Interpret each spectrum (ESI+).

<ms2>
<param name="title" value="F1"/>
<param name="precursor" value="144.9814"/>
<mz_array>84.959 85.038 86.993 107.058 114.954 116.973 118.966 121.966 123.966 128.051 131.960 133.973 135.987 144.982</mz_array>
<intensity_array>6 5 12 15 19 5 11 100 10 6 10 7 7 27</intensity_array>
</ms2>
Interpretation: Best ion formula, uncertain: C2H7ClO3P+. This scan alone may not settle the call. Much of the strong signal is not assigned to this ion. Retention 7.0 min.

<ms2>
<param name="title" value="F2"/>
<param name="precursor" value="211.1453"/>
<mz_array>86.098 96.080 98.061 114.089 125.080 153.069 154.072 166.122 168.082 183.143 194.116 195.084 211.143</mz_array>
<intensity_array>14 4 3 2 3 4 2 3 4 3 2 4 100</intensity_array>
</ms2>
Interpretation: Best ion formula, uncertain: C11H19N2O2+. Estimated probability 0.80. Retention 7.1 min.
Chance of each structure for C11H18N2O2 [M+H]+: Cyclo(proline-leucine), CC(C)CC1NC(=O)C2CCCN2C1=O 0.12 | CCCCC1NC(=O)C2CCCN2C1=O 0.08 | none of these 0.80
Peaks: m/z 86.098 C5H12N+ (C6H7NO2 lost) | m/z 96.080 C6H10N+ (C5H9NO2 lost) | m/z 98.061 C5H8NO+ (C6H11NO lost) | m/z 166.122 C10H16NO+ (CH3NO lost) | m/z 194.116 C11H16NO2+ (NH3 lost) | m/z 211.143 C11H19N2O2+ (precursor)

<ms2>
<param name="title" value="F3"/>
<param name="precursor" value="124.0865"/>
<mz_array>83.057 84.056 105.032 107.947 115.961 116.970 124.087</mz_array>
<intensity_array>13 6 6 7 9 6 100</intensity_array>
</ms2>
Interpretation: The ion is C6H10N3+. This scan alone may not settle the call. Retention 7.2 min.

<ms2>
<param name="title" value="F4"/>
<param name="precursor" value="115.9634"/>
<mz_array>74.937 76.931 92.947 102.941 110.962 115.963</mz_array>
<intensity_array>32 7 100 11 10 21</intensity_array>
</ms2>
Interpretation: Reads as inorganic or metal-containing ion. Estimated probability 0.80. Retention 7.5 min.

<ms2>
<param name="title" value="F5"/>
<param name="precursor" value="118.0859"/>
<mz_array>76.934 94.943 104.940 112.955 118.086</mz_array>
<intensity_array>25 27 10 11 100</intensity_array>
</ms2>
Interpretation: Best ion formula, uncertain: C5H12NO2+. This scan alone may not settle the call. Retention 7.5 min.

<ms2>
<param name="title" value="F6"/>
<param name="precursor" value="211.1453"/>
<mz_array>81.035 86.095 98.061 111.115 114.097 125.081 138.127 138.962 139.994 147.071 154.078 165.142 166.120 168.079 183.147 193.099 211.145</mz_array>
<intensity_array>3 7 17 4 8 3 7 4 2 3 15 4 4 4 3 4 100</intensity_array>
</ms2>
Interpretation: [M+H]+ of C11H18N2O2; a weak lead is Cyclo(proline-leucine), CC(C)CC1NC(=O)C2CCCN2C1=O or something close to it. Retention 7.6 min.

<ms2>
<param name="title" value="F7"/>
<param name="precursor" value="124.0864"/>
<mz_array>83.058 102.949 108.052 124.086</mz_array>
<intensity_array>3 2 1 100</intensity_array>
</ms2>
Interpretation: The ion is C6H10N3+. This scan alone may not settle the call. Retention 7.7 min.

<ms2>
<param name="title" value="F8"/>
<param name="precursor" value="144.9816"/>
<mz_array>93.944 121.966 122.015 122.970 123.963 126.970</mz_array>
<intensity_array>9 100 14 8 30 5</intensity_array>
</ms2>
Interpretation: Reads as inorganic or metal-containing ion. Estimated probability 0.80. Retention 7.8 min.

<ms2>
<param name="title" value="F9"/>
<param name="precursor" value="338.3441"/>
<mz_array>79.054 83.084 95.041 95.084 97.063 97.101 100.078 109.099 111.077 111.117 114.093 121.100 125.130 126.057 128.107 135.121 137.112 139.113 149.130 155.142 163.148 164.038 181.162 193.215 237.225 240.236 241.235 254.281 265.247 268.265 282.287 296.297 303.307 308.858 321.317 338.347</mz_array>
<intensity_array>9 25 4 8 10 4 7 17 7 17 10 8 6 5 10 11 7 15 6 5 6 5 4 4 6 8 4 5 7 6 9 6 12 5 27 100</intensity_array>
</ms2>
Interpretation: Neutral losses: NH3 to 321.317, H2O + NH3 to 303.307, C3H6 to 296.297. Small ions: 114.093 C6H12NO+, 111.117 C8H15+, 97.101 C7H13+, 83.084 C6H11+. Retention 7.8 min.

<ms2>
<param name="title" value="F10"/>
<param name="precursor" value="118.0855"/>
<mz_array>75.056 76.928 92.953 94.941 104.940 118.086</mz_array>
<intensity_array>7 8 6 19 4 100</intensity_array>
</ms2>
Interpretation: Best ion formula, uncertain: C5H12NO2+. Retention 8.0 min.

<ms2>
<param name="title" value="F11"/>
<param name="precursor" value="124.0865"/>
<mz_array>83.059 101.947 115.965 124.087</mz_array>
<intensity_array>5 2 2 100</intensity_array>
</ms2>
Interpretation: Best ion formula, uncertain: C6H10N3+. Estimated probability 0.73. Retention 8.1 min.
Peaks: m/z 83.059 C4H7N2+ (C2H3N lost) | m/z 124.087 C6H10N3+ (precursor)

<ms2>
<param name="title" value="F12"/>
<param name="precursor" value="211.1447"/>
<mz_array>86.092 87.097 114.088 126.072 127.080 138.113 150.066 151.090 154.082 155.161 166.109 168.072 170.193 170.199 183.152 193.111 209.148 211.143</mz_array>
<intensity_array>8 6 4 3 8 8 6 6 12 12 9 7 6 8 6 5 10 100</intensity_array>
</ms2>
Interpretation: The ion is C11H19N2O2+. This scan alone may not settle the call. Retention 8.2 min.

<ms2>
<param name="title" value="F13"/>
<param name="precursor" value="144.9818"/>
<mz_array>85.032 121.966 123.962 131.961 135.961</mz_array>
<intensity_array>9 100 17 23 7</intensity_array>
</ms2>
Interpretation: Reads as inorganic or metal-containing ion. Estimated probability 0.80. Retention 8.4 min.

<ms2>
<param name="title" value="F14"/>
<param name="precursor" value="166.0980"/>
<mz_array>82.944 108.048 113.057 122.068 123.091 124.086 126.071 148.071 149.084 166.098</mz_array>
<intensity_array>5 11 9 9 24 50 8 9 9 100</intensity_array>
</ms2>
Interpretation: Likely formula C8H11N3O ([M+H]+, ion C8H12N3O+). This scan alone may not settle the call. Estimated probability 0.90. Retention 8.4 min.
Chance of each structure for C8H11N3O [M+H]+: N-(4,6-dimethylpyrimidin-2-yl)acetamide, CC(=O)Nc1nc(C)cc(C)n1 0.17 | none of these 0.83
Peaks: m/z 123.091 C7H11N2+ (HNCO lost) | m/z 124.086 C6H10N3+ (C2H2O lost) | m/z 166.098 C8H12N3O+ (precursor)

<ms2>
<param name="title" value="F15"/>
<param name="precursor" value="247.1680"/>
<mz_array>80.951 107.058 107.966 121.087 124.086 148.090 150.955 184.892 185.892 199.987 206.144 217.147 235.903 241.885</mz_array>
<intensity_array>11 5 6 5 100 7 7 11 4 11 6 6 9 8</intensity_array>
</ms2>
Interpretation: Best ion formula, uncertain: C12H19N6+. Estimated probability 0.88. Retention 8.4 min.
Peaks: m/z 124.086 C6H10N3+ (C6H9N3 lost)

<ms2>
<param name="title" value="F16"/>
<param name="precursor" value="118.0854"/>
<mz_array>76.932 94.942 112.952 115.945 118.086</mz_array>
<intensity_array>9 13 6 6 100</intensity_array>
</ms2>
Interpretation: Best ion formula, uncertain: C5H12NO2+. Retention 8.6 min.

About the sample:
Sample origin: Escherichia coli
Acquired on: maXis 4G
Preparation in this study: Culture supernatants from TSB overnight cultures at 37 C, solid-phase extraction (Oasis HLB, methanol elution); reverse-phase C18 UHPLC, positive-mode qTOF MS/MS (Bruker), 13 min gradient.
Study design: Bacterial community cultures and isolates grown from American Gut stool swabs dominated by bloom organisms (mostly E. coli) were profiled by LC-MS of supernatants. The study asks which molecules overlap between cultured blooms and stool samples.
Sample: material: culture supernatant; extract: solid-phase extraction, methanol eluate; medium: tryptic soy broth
Project: AMG Bloom Attack
